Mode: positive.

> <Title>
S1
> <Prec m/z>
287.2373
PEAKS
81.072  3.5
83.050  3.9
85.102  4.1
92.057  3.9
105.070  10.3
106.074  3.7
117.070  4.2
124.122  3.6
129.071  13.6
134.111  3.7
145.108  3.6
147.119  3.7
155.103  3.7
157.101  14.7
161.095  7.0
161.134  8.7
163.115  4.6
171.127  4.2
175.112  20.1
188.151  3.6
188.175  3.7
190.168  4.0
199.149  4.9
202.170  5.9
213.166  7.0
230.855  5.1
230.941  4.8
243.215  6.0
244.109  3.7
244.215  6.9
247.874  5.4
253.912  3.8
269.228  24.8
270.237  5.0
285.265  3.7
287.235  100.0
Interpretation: Precursor loses H2O to 269.228. Small ions: 129.071 C10H9+, 117.070 C9H9+, 85.102 C6H13+, 83.050 C5H7O+. It comes off at 11.5 min.

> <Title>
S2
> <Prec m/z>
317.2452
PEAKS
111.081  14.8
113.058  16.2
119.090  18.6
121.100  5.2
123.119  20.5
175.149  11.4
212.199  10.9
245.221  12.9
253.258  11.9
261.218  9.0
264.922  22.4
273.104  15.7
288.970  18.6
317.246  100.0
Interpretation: Best ion formula, uncertain: C19H34NaO2+. It comes off at 11.7 min.

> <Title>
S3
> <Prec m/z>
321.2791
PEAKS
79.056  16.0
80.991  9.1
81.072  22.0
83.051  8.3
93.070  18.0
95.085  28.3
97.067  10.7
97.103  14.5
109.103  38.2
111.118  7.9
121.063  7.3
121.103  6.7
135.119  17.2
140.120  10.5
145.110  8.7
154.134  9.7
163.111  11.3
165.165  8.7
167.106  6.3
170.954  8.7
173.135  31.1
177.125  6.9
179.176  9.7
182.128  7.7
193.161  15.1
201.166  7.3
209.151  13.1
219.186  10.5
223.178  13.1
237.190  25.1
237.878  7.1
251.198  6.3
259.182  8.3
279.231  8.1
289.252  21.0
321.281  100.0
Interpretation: Best ion formula, uncertain: C21H37O2+. It comes off at 11.9 min.

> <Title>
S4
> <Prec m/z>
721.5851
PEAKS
86.098  1.9
97.102  1.1
125.000  8.5 C2H6O4P+
166.063  1.1
174.010  1.0
184.074  100.0 C5H15NO4P+
185.078  8.0
186.080  1.1
204.153  1.1
281.139  1.1
311.300  1.0
337.278  4.6
339.182  1.2
386.260  1.1
390.289  1.2
450.108  1.0
540.470  1.4
581.474  1.5
584.493  1.1
585.519  1.7
719.573  3.6
721.588  12.5 precursor
Interpretation: C39H82N2O7P+; most likely C39H81N2O7P as [M+H]+. No structure assigned. (p = 0.83). It comes off at 12.4 min.

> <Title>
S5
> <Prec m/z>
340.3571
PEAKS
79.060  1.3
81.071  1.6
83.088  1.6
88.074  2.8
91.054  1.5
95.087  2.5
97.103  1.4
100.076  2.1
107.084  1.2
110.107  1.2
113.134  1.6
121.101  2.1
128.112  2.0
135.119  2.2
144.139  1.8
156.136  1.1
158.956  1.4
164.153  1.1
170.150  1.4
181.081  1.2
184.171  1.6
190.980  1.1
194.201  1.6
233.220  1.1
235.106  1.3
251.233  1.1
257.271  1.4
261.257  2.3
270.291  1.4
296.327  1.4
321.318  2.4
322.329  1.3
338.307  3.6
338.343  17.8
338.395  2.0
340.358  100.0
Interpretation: Best ion formula, uncertain: C22H46NO+. It comes off at 12.6 min.

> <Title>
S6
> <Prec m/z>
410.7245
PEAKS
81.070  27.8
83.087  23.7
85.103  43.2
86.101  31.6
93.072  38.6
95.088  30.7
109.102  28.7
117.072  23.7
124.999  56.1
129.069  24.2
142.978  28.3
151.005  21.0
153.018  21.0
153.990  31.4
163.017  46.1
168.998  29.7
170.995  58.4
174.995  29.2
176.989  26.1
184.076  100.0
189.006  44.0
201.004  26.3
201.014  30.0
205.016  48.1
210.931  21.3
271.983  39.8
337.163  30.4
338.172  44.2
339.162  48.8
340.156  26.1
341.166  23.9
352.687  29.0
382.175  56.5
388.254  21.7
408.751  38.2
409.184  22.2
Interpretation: Small ions: 109.102 C8H13+, 81.070 C6H9+. It comes off at 13.2 min.

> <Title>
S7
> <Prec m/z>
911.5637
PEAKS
81.071  3.8
91.055  7.2 C7H7+
93.073  6.0
95.084  4.7
98.984  4.5
109.110  2.9
119.086  4.9 C9H11+
121.102  2.8
123.115  6.2
129.070  3.8
131.087  6.5 C10H11+
133.105  4.9
141.080  4.0
149.105  2.7
184.072  15.0
211.153  5.7
282.851  2.7
283.017  59.3
284.025  12.4
331.131  2.7
341.308  20.4 C21H41O3+
342.302  6.8
463.222  3.4
504.339  4.0
509.587  3.0
578.034  3.8
627.529  3.6
632.634  3.2
649.516  7.0
651.535  100.0
652.540  39.5
653.545  4.3
745.285  4.2
890.851  2.7
909.543  52.5
911.555  6.2
Interpretation: Tentatively the lipid PI 38:3 (C47H85O13P, [M+Na]+). This ion alone may not settle the call. (p = 0.51). It comes off at 13.3 min.

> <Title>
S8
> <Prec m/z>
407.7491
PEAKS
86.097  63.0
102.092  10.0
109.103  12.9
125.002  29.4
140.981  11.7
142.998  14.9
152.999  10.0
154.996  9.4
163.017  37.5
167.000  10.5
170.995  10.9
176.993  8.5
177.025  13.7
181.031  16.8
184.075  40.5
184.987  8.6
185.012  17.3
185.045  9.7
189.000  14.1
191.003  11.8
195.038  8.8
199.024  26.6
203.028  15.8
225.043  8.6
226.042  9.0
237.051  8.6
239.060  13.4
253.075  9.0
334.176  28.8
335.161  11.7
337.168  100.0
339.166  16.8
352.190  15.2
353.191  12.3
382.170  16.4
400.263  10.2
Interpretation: Small ions: 142.998 C5H3O5+, 86.097 C5H12N+. It comes off at 13.3 min.

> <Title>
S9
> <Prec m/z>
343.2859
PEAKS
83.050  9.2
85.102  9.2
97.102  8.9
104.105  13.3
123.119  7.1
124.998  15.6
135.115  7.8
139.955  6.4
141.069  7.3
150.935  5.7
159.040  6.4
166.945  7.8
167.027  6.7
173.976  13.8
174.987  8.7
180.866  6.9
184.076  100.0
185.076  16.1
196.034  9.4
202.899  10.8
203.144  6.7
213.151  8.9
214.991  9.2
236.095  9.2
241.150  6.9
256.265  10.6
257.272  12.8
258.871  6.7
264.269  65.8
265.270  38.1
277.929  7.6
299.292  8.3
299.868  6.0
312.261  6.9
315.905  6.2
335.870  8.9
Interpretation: Small ions: 97.102 C7H13+, 85.102 C6H13+, 83.050 C5H7O+. It comes off at 13.3 min.

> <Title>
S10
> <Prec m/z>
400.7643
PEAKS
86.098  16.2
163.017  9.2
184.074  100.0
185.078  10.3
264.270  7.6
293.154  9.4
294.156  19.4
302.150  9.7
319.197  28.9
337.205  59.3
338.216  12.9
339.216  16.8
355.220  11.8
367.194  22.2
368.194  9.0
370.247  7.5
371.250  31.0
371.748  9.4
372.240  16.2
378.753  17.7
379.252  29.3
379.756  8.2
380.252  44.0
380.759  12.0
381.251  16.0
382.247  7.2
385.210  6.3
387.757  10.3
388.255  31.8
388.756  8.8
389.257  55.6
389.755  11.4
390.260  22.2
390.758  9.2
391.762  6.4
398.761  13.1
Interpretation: Precursor loses HF to 380.759. Small ions: 86.098 C5H12N+. It comes off at 13.3 min.

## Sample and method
Species: Mus musculus
Mass spectrometer: maXis 4G
Setting: germ-free
Extract: methanol
Material: peripheral blood plasma
Dose: undiluted
Data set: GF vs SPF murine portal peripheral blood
